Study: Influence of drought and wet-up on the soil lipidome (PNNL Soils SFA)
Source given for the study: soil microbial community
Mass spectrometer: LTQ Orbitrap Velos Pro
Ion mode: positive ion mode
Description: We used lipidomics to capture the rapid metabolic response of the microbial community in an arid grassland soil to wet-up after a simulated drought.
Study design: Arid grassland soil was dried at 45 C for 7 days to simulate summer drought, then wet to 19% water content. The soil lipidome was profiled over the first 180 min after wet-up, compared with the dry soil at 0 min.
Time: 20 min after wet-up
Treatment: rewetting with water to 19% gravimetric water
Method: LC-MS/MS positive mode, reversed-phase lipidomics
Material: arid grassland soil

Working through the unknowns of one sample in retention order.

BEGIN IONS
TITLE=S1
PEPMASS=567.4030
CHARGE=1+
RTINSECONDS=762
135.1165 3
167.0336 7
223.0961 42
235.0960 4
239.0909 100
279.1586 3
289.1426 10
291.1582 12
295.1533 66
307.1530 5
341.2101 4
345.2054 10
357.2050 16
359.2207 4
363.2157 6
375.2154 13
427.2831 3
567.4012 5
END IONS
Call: Tentatively Furoadhyperforin B, CCC(C)C(=O)C12C(=O)C3=C(OC(C(C)(C)O)C3)C(CC=C(C)C)(CC(CC=C(C)C)C1(C)CCC=C(C)C)C2=O or a related isomer (C36H54O5, [M+H]+). Class: Prenol lipids.
Annotated peaks: 167.0336 C8H7O4+; 223.0961 C12H15O4+; 239.0909 C12H15O5+; 289.1426 C17H21O4+; 291.1582 C17H23O4+; 295.1533 C16H23O5+; 307.1530 C17H23O5+; 341.2101 C22H29O3+; 345.2054 C21H29O4+; 357.2050 C22H29O4+; 363.2157 C21H31O5+; 375.2154 C22H31O5+ (loss of C14H24); 567.4012 precursor

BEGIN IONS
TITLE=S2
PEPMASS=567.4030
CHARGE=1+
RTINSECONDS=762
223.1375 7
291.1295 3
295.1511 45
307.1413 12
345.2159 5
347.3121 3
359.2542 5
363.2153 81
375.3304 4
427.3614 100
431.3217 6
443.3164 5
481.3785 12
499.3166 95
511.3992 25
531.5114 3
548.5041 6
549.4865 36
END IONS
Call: The ion is C36H55O5+. A better scan would help confirm this. Much of the strong signal is not assigned to this ion.

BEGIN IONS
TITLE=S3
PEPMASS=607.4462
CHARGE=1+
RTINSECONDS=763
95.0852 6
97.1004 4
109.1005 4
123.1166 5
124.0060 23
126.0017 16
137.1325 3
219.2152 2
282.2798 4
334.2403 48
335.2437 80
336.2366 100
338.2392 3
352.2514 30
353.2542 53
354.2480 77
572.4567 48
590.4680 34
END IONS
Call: Small ions: 123.1166 C9H15+, 95.0852 C7H11+. No formula scored well. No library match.

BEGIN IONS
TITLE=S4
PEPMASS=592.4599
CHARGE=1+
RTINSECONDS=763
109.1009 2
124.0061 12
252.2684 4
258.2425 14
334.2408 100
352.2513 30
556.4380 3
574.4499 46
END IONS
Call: Tentatively CC(C)CCCCCCCCCCCC(O)C(CS(=O)(=O)O)NC(=O)C(O)CCCCCCCCCCC(C)C or a related isomer (C32H65NO6S, [M+H]+). Class: Fatty Acyls.
Candidates for C32H65NO6S [M+H]+, with the chance of each: CC(C)CCCCCCCCCCCC(O)C(CS(=O)(=O)O)NC(=O)C(O)CCCCCCCCCCC(C)C: 0.40; CCCCCCCCCCCCCCC(O)C(CS(=O)(=O)O)NC(=O)C(O)CCCCCCCCCCCCC: 0.10; none of these: 0.50
Annotated peaks: 124.0061 C2H6NO3S+; 258.2425 C15H32NO2+; 334.2408 C17H36NO3S+; 352.2513 C17H38NO4S+; 574.4499 C32H64NO5S+ (loss of H2O)

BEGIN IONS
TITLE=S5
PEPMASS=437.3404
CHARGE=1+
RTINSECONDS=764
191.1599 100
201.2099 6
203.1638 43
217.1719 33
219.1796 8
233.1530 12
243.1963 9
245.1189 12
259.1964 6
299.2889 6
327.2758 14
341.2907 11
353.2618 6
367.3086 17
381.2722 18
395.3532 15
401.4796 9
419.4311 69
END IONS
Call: The ion is C30H45O2+. A better scan would help confirm this. Much of the strong signal is not assigned to this ion.

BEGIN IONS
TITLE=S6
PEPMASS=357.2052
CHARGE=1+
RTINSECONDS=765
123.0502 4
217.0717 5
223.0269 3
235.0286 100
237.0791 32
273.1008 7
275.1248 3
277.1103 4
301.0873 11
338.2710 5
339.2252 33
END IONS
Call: The ion is C22H29O4+. A better scan would help confirm this. Much of the strong signal is not assigned to this ion.

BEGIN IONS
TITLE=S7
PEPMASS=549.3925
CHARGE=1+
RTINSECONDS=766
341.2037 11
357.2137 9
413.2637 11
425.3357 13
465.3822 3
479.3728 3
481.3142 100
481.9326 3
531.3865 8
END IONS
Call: Best ion formula, uncertain: C36H53O4+. A better scan would help confirm this. Much of the strong signal is not assigned to this ion.

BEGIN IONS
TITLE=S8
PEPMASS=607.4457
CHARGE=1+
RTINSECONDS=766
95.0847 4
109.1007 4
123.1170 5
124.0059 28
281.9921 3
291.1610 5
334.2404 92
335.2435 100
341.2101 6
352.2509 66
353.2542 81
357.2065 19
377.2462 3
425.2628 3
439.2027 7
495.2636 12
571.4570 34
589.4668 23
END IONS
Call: Ranked ion formulas (unconfirmed): C38H59N2O4+ (67% of fragment height). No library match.

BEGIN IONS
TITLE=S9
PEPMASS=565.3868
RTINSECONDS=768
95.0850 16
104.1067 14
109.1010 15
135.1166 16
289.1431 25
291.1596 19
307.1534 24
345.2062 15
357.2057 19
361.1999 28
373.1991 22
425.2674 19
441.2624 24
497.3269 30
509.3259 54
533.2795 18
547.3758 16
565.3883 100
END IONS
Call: Best ion formula, uncertain: C36H53O5+.
Annotated peaks: 95.0850 C7H11+; 109.1010 C8H13+; 135.1166 C10H15+; 289.1431 C17H21O4+; 291.1596 C17H23O4+; 307.1534 C17H23O5+; 345.2062 C21H29O4+; 357.2057 C22H29O4+; 361.1999 C21H29O5+; 373.1991 C22H29O5+ (loss of C14H24); 425.2674 C27H37O4+ (loss of C9H16O); 441.2624 C27H37O5+ (loss of C9H16); 497.3269 C31H45O5+ (loss of C5H8); 509.3259 C32H45O5+ (loss of C4H8); 547.3758 C36H51O4+ (loss of H2O); 565.3883 precursor

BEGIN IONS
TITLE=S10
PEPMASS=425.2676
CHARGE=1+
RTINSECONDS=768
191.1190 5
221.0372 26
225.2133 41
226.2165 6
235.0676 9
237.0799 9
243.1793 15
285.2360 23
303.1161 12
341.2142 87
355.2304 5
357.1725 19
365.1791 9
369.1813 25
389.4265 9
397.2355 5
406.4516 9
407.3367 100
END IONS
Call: Best ion formula, uncertain: C27H37O4+. A better scan would help confirm this. Much of the strong signal is not assigned to this ion.

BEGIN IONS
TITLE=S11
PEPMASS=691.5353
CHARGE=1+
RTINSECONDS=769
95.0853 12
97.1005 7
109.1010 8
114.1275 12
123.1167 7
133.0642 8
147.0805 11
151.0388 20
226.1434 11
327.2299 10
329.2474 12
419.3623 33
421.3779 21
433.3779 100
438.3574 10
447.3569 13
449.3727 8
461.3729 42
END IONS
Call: Small ions: 123.1167 C9H15+, 114.1275 C7H16N+, 109.1010 C8H13+, 97.1005 C7H13+, 95.0853 C7H11+. Ranked ion formulas (unconfirmed): C39H71N4O6+ (100% of fragment height); C37H76N2O7P+ (100% of fragment height). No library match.

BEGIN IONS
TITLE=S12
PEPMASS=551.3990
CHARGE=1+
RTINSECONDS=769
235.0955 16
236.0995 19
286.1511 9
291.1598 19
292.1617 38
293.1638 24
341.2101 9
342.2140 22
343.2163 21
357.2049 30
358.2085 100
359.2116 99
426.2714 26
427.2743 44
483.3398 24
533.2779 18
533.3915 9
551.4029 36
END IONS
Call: Best ion formula, uncertain: C36H53O4+. What was isolated is the M+2 isotope of that ion.

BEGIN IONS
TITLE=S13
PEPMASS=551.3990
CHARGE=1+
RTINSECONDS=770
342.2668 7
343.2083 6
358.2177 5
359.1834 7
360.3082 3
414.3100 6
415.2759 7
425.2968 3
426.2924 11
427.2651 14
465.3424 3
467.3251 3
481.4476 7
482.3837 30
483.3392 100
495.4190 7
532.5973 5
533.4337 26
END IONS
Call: Best ion formula, uncertain: C36H53O4+. What was isolated is the M+2 isotope of that ion.

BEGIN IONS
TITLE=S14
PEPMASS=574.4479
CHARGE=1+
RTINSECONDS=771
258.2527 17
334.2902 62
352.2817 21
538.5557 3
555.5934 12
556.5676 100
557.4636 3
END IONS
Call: The ion is C32H64NO5S+. A better scan would help confirm this.

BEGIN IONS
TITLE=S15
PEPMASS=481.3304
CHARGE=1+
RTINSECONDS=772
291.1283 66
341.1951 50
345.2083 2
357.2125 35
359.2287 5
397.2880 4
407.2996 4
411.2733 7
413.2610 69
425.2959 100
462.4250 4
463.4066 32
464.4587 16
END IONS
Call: Best ion formula, uncertain: C31H45O4+. A better scan would help confirm this. Much of the strong signal is not assigned to this ion.

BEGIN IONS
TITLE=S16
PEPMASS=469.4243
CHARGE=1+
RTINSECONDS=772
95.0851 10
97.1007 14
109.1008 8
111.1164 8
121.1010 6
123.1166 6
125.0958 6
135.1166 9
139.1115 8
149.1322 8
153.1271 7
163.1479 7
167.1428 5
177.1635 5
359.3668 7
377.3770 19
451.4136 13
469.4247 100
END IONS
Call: Tentatively the lipid MG 26:1 (C29H56O4, [M+H]+).
Annotated peaks: 95.0851 C7H11+; 97.1007 C7H13+; 109.1008 C8H13+; 111.1164 C8H15+; 121.1010 C9H13+; 123.1166 C9H15+; 125.0958 C8H13O+; 135.1166 C10H15+; 139.1115 C9H15O+; 149.1322 C11H17+; 153.1271 C10H17O+; 163.1479 C12H19+; 167.1428 C11H19O+; 177.1635 C13H21+; 359.3668 C26H47+ (loss of C3H10O4); 377.3770 C26H49O+ (loss of C3H8O3); 451.4136 C29H55O3+ (loss of H2O); 469.4247 precursor

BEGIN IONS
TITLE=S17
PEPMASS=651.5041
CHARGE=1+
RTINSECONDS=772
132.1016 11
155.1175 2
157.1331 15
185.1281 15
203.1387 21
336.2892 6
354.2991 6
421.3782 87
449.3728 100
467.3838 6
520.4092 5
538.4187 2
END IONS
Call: Small ions: 157.1331 C8H17N2O+, 132.1016 C6H14NO2+. Ranked ion formulas (unconfirmed): C36H67N4O6+ (98% of fragment height). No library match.

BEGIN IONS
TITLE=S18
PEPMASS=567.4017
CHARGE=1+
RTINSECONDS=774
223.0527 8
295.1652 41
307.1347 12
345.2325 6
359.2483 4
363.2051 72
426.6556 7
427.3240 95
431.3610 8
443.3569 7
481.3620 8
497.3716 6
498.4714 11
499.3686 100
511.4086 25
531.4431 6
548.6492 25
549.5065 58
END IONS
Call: The ion is C36H55O5+. A better scan would help confirm this. Much of the strong signal is not assigned to this ion.

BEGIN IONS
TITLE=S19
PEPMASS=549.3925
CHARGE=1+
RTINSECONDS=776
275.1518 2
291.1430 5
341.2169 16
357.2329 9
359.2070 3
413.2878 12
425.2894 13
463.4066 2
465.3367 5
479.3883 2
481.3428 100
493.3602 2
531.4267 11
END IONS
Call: Best ion formula, uncertain: C36H53O4+. A better scan would help confirm this.

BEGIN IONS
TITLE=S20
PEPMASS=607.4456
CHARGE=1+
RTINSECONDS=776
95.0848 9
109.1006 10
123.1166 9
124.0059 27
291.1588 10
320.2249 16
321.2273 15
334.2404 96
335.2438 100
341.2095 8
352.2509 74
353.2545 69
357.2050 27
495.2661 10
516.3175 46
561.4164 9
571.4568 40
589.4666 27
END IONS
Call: Small ions: 123.1166 C9H15+, 109.1006 C8H13+, 95.0848 C7H11+. Ranked ion formulas (unconfirmed): C38H59N2O4+ (67% of fragment height). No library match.

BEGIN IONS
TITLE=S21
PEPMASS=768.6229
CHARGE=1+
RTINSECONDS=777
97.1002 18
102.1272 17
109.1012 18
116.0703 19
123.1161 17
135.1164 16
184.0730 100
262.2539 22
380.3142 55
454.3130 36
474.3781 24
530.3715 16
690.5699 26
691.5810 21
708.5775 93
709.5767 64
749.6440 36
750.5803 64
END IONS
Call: Tentatively the lipid PE O-40:2 (C45H88NO7P, [M+H-H2O]+). A better scan would help confirm this.
Annotated peaks: 97.1002 C7H13+; 102.1272 C6H16N+; 109.1012 C8H13+; 116.0703 C5H10NO2+; 123.1161 C9H15+; 135.1164 C10H15+; 184.0730 C5H15NO4P+; 380.3142 C23H42NO3+; 690.5699 C43H79O4P+•; 708.5775 C43H81O5P+•; 709.5767 C42H80NO5P+•

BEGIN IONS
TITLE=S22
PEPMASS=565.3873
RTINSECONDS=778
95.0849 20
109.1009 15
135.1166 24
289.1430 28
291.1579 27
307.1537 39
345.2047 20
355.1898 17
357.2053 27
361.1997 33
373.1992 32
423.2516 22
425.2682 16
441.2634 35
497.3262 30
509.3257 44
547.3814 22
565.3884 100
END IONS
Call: Likely formula C36H52O5 ([M+H]+, ion C36H53O5+). Class: Prenol lipids.
Annotated peaks: 95.0849 C7H11+; 109.1009 C8H13+; 135.1166 C10H15+; 289.1430 C17H21O4+; 291.1579 C17H23O4+; 307.1537 C17H23O5+; 345.2047 C21H29O4+; 355.1898 C22H27O4+; 357.2053 C22H29O4+; 361.1997 C21H29O5+; 373.1992 C22H29O5+ (loss of C14H24); 423.2516 C27H35O4+ (loss of C9H18O); 425.2682 C27H37O4+ (loss of C9H16O); 441.2634 C27H37O5+ (loss of C9H16); 497.3262 C31H45O5+ (loss of C5H8); 509.3257 C32H45O5+ (loss of C4H8); 565.3884 precursor

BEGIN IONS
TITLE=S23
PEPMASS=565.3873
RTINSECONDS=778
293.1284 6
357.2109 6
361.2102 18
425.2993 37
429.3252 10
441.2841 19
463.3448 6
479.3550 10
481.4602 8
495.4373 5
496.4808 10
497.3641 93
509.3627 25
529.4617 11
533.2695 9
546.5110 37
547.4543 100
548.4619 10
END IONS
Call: The ion is C36H53O5+. A better scan would help confirm this. Much of the strong signal is not assigned to this ion.

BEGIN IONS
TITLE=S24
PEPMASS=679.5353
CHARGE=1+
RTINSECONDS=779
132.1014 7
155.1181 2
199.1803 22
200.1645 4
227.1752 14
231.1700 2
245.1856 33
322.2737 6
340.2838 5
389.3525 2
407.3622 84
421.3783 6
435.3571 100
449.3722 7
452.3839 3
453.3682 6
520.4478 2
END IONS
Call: Best ion formula, uncertain: C38H71N4O6+.
Annotated peaks: 132.1014 C6H14NO2+; 199.1803 C11H23N2O+; 227.1752 C12H23N2O2+; 245.1856 C12H25N2O3+; 322.2737 C20H36NO2+; 340.2838 C20H38NO3+; 407.3622 C25H47N2O2+; 421.3783 C26H49N2O2+; 435.3571 C26H47N2O3+; 449.3722 C27H49N2O3+; 453.3682 C26H49N2O4+

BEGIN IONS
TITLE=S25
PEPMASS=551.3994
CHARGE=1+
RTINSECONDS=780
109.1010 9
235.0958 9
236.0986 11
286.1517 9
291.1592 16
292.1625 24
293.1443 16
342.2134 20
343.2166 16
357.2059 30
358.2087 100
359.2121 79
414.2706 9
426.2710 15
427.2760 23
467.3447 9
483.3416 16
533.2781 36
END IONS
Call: Best ion formula, uncertain: C36H53O4+. What was isolated is the M+2 isotope of that ion.
